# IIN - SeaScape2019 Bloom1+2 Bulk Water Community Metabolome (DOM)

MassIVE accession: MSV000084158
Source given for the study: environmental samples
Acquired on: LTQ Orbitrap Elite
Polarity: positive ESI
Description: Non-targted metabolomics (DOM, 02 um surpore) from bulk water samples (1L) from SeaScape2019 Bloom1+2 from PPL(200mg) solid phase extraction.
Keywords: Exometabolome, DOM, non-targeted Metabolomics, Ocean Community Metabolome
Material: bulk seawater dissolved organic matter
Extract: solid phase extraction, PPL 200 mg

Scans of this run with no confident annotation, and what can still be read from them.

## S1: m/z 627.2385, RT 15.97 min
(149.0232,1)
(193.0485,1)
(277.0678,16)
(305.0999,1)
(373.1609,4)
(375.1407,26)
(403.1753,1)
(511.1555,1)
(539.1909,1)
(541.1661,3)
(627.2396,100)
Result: Ion C31H40NaO12+, likely [M+Na]+ of C31H40O12; structure open.
Annotated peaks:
277.0678 C12H14NaO6+
373.1609 C19H26NaO6+
375.1407 C18H24NaO7+
511.1555 C25H28NaO10+ (C6H12O2 lost)
541.1661 C26H30NaO11+ (C5H10O lost)
627.2396 C31H40NaO12+ precursor

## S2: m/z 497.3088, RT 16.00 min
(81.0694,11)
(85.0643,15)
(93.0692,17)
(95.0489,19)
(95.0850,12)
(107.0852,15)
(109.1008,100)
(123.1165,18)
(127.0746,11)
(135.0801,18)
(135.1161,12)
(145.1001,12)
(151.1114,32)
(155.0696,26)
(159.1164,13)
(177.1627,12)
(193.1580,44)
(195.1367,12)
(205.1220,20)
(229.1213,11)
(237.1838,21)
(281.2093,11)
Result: Ion C27H45O8+, likely [M+H]+ of C27H44O8; structure open.
Annotated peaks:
81.0694 C6H9+
85.0643 C5H9O+
93.0692 C7H9+
95.0489 C6H7O+
95.0850 C7H11+
107.0852 C8H11+
109.1008 C8H13+
123.1165 C9H15+
127.0746 C7H11O2+
135.0801 C9H11O+
135.1161 C10H15+
145.1001 C11H13+
151.1114 C10H15O+
155.0696 C8H11O3+
159.1164 C12H15+
177.1627 C13H21+
193.1580 C13H21O+
195.1367 C12H19O2+
205.1220 C13H17O2+
229.1213 C15H17O2+
237.1838 C15H25O2+

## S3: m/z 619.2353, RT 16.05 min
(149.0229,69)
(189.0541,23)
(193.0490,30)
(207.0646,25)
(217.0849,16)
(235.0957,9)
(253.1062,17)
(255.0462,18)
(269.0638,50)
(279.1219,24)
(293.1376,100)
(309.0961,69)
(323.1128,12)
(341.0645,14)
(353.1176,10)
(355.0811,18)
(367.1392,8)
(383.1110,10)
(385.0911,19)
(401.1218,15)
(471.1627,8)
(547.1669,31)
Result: Tentative composition C31H39O13+.
Annotated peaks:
149.0229 C8H5O3+
189.0541 C11H9O3+
193.0490 C10H9O4+
207.0646 C11H11O4+
217.0849 C13H13O3+
235.0957 C13H15O4+
253.1062 C13H17O5+
279.1219 C15H19O5+
293.1376 C16H21O5+
309.0961 C15H17O7+
323.1128 C16H19O7+
341.0645 C18H13O7+
355.0811 C19H15O7+
383.1110 C21H19O7+
385.0911 C20H17O8+
401.1218 C21H21O8+
471.1627 C25H27O9+ (C6H12O4 lost)

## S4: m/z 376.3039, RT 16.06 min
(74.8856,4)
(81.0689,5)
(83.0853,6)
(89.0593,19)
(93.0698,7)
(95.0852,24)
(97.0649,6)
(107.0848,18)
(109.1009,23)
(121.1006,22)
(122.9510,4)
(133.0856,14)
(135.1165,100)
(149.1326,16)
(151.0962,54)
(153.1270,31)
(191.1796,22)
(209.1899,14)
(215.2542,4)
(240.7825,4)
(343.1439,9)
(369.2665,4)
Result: Ion C20H42NO5+, likely [M+NH4]+ of C20H38O5; structure open.
Annotated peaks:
81.0689 C6H9+
83.0853 C6H11+
93.0698 C7H9+
95.0852 C7H11+
97.0649 C6H9O+
107.0848 C8H11+
109.1009 C8H13+
121.1006 C9H13+
135.1165 C10H15+
149.1326 C11H17+
151.0962 C6H15O4+
153.1270 C10H17O+
191.1796 C14H23+ (C6H19NO5 lost)

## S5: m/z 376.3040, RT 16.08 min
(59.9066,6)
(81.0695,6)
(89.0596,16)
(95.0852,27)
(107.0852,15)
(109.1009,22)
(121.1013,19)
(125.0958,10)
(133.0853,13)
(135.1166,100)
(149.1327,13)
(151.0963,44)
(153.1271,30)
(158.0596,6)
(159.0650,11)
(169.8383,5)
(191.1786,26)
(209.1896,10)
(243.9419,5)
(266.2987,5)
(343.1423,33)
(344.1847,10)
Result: Ion C20H42NO5+, likely [M+NH4]+ of C20H38O5; structure open.
Annotated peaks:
81.0695 C6H9+
95.0852 C7H11+
107.0852 C8H11+
109.1009 C8H13+
121.1013 C9H13+
125.0958 C8H13O+
135.1166 C10H15+
149.1327 C11H17+
151.0963 C6H15O4+
153.1271 C10H17O+
159.0650 C7H11O4+
191.1786 C14H23+ (C6H19NO5 lost)

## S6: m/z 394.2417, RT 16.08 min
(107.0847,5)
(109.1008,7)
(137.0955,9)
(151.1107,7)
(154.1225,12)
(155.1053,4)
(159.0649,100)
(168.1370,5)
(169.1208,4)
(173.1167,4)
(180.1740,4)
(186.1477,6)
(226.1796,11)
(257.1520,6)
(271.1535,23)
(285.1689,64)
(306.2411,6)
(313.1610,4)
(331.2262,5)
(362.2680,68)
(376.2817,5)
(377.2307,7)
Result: Tentative composition C18H36NO8+.
Annotated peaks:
107.0847 C8H11+
109.1008 C8H13+
137.0955 C9H13O+
151.1107 C10H15O+
154.1225 C9H16NO+
155.1053 C9H15O2+
159.0649 C7H11O4+
168.1370 C10H18NO+
180.1740 C12H22N+
186.1477 C10H20NO2+
226.1796 C13H24NO2+ (C5H12O6 lost)
285.1689 C15H25O5+ (C3H11NO3 lost)

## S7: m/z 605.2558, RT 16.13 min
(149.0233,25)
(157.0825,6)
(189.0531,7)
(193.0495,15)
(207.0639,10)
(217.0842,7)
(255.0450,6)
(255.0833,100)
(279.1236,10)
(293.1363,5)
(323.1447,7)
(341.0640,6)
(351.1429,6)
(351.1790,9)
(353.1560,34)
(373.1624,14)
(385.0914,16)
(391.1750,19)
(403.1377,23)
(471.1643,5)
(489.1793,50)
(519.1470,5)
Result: Tentative composition C31H41O12+. A better scan would help confirm this.

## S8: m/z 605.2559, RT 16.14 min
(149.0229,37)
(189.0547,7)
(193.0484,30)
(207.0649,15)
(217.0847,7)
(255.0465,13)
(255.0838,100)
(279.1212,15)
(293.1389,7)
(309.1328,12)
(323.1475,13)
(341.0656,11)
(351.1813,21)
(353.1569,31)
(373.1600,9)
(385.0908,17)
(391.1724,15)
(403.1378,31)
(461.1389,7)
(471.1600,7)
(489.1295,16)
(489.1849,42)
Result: Tentative composition C31H41O12+. A better scan would help confirm this.
